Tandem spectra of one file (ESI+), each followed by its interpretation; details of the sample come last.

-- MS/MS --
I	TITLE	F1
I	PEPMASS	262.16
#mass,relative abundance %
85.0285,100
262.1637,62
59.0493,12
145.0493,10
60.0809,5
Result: Low-mass fragments fit 85.0285 C4H5O2+, 59.0493 C3H7O+. RT 8.9 min.

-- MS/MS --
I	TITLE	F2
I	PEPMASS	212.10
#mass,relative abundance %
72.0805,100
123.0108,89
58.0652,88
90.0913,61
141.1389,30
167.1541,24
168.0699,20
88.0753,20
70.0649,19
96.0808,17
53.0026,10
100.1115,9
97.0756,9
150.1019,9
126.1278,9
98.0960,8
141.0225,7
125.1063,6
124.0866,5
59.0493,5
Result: Low-mass fragments fit 97.0756 C5H9N2+, 90.0913 C4H12NO+, 88.0753 C4H10NO+, 72.0805 C4H10N+, 70.0649 C4H8N+, 58.0652 C3H8N+. RT 8.9 min.

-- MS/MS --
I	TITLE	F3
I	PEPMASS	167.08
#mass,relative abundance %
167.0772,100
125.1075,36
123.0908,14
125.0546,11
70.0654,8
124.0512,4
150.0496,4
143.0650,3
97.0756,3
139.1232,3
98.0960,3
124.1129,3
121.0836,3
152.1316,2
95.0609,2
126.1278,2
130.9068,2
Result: Low-mass fragments fit 98.0960 C6H12N+, 97.0756 C5H9N2+, 70.0654 C4H8N+. RT 8.9 min.

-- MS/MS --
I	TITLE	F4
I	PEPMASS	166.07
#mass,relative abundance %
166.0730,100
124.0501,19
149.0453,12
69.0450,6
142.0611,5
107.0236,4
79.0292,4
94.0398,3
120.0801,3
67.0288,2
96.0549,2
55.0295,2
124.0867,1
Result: Low-mass fragments fit 149.0453 C6H5N4O+, 124.0501 C5H6N3O+, 107.0236 C5H3N2O+, 69.0450 C3H5N2+, 67.0288 C3H3N2+, 55.0295 C2H3N2+. RT 8.9 min.

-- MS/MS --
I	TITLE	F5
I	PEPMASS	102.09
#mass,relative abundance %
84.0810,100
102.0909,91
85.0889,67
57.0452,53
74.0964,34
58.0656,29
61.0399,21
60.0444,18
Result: Low-mass fragments fit 84.0810 C5H10N+, 74.0964 C4H12N+, 60.0444 C2H6NO+, 58.0656 C3H8N+, 57.0452 C2H5N2+. RT 9.0 min.

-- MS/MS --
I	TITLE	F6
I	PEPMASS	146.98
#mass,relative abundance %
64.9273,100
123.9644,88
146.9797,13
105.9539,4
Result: Likely inorganic or metal-containing ion. RT 9.0 min.

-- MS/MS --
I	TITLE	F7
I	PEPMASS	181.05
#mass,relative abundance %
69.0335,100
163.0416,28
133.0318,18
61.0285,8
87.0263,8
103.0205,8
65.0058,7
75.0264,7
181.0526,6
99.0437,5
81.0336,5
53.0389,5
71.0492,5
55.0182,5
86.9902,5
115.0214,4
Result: Low-mass fragments fit 99.0437 C5H7O2+, 81.0336 C5H5O+, 69.0335 C4H5O+, 61.0285 C2H5O2+, 53.0389 C4H5+. RT 9.0 min.

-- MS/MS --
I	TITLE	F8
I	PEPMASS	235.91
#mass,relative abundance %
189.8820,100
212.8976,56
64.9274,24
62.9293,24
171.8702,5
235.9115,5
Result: Likely inorganic or metal-containing ion. RT 9.0 min.

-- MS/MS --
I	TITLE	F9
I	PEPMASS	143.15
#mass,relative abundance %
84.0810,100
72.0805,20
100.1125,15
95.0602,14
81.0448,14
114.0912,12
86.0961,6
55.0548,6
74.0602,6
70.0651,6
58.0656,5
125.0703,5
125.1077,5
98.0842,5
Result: Unassigned. RT 9.0 min.

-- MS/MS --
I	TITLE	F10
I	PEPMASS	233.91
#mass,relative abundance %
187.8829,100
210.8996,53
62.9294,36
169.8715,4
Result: Likely inorganic or metal-containing ion. RT 9.0 min.

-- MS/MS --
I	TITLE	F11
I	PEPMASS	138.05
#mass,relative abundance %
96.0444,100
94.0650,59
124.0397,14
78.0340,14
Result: Unassigned. RT 9.0 min.

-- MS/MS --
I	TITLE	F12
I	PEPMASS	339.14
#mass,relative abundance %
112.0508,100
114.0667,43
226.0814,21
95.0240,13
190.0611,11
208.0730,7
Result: Low-mass fragments fit 114.0667 C4H8N3O+, 112.0508 C4H6N3O+, 95.0240 C4H3N2O+. RT 9.0 min.

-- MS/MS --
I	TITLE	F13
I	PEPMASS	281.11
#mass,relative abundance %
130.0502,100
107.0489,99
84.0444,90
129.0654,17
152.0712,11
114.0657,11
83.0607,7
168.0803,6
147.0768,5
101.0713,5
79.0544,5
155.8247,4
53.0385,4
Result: Low-mass fragments fit 147.0768 C5H11N2O3+, 130.0502 C5H8NO3+, 129.0654 C5H9N2O2+, 114.0657 C4H8N3O+, 107.0489 C7H7O+, 84.0444 C4H6NO+, 83.0607 C4H7N2+. RT 9.0 min.

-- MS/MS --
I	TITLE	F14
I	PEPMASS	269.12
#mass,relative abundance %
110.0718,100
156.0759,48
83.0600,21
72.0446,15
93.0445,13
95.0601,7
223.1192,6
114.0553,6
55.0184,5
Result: Low-mass fragments fit 110.0718 C5H8N3+, 95.0601 C5H7N2+, 83.0600 C4H7N2+. RT 9.0 min.

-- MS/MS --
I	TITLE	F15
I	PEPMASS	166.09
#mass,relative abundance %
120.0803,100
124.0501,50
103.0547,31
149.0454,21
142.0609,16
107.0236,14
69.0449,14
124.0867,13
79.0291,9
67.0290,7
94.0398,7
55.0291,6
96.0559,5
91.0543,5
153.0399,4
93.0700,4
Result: No confident match or formula. RT 9.0 min.

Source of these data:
Source: Homo sapiens
Instrument: Q Exactive
Preparation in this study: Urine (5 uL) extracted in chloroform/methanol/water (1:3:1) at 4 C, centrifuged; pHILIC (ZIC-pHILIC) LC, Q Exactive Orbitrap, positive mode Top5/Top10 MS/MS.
Sample: material: urine; method: pHILIC, Q Exactive, positive mode MS/MS; extract: chloroform/methanol/water (1:3:1); clinical group: resistant hypertension patients; smoking: NonSmoker
Dataset: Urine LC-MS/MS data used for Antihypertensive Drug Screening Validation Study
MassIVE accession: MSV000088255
